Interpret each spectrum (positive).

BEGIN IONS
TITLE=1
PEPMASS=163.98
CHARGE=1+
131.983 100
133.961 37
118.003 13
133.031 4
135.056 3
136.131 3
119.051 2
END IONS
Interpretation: Likely inorganic or metal-containing ion. A better scan would help confirm this. (p = 0.78). RT 888 s.

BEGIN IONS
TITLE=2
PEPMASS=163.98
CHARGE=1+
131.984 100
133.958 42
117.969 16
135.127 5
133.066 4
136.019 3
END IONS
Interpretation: Likely inorganic or metal-containing ion. (p = 0.80). RT 894 s.

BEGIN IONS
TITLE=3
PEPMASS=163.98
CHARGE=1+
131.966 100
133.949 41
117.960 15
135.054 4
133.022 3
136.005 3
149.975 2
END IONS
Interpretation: Likely inorganic or metal-containing ion. A better scan would help confirm this. (p = 0.78). RT 898 s.

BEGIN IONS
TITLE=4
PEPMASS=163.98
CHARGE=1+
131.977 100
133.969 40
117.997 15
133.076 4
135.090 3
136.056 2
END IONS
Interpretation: Likely inorganic or metal-containing ion. A better scan would help confirm this. (p = 0.78). RT 891 s.

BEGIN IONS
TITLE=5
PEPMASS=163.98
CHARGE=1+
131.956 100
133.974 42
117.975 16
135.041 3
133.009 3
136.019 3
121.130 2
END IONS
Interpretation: Likely inorganic or metal-containing ion. A better scan would help confirm this. (p = 0.78). RT 902 s.

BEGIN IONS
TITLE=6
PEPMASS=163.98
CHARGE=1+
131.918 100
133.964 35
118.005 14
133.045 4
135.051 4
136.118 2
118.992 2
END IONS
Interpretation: Likely inorganic or metal-containing ion. A better scan would help confirm this. (p = 0.78). RT 887 s.

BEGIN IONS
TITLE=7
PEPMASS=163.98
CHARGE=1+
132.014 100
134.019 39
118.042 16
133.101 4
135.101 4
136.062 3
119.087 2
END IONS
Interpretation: Likely inorganic or metal-containing ion. A better scan would help confirm this. (p = 0.78). RT 893 s.

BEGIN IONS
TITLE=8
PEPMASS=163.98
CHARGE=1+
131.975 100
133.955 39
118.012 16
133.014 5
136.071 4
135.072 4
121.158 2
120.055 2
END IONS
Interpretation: Likely inorganic or metal-containing ion. A better scan would help confirm this. (p = 0.78). RT 886 s.

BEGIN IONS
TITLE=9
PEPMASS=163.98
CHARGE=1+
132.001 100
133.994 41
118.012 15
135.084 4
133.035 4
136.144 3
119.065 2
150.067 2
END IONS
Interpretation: Likely inorganic or metal-containing ion. A better scan would help confirm this. (p = 0.78). RT 900 s.

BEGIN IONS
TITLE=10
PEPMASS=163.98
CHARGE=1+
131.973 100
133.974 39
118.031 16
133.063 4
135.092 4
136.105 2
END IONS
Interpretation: Likely inorganic or metal-containing ion. A better scan would help confirm this. (p = 0.78). RT 895 s.

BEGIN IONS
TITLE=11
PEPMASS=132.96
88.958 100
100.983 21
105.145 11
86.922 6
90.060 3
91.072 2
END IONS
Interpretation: Likely inorganic or metal-containing ion. (p = 0.80). RT 699 s.

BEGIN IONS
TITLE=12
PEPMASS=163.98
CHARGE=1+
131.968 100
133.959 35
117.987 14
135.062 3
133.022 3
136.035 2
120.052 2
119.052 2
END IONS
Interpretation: Likely inorganic or metal-containing ion. A better scan would help confirm this. (p = 0.78). RT 888 s.

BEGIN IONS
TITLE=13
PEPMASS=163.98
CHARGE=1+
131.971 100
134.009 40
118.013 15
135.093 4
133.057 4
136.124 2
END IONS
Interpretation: Likely inorganic or metal-containing ion. A better scan would help confirm this. (p = 0.78). RT 901 s.

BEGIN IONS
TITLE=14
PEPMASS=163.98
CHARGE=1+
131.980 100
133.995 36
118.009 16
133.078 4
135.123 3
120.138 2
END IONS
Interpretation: Likely inorganic or metal-containing ion. A better scan would help confirm this. (p = 0.78). RT 899 s.

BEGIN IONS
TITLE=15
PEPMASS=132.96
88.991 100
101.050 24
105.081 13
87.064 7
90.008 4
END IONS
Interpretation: Likely inorganic or metal-containing ion. A better scan would help confirm this. (p = 0.78). RT 701 s.

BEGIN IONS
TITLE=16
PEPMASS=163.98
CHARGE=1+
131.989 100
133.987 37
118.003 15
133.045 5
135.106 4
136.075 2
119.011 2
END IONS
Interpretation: Likely inorganic or metal-containing ion. A better scan would help confirm this. (p = 0.78). RT 890 s.

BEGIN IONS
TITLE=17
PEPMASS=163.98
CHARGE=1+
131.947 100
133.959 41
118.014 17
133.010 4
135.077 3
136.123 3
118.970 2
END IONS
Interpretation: Likely inorganic or metal-containing ion. A better scan would help confirm this. (p = 0.78). RT 896 s.

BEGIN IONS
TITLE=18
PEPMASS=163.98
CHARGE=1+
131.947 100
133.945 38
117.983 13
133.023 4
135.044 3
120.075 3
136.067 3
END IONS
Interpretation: Likely iron adduct ion: FeC6H6NO+. A better scan would help confirm this. (p = 0.89). RT 885 s.

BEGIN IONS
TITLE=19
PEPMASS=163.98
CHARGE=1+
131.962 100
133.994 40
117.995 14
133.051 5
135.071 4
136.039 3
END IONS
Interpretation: Likely inorganic or metal-containing ion. A better scan would help confirm this. (p = 0.78). RT 889 s.

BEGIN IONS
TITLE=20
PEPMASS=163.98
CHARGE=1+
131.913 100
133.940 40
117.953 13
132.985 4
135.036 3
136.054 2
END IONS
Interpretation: Likely inorganic or metal-containing ion. A better scan would help confirm this. (p = 0.78). RT 892 s.

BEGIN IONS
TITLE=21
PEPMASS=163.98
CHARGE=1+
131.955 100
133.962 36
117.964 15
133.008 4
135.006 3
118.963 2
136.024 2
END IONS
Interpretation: Likely inorganic or metal-containing ion. A better scan would help confirm this. (p = 0.78). RT 897 s.

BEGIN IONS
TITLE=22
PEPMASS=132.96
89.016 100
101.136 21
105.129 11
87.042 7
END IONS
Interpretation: Likely inorganic or metal-containing ion. A better scan would help confirm this. (p = 0.78). RT 702 s.

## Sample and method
Acquired on: LTQ Orbitrap Velos (Thermo Scientific)
Run type: pooled QC
Data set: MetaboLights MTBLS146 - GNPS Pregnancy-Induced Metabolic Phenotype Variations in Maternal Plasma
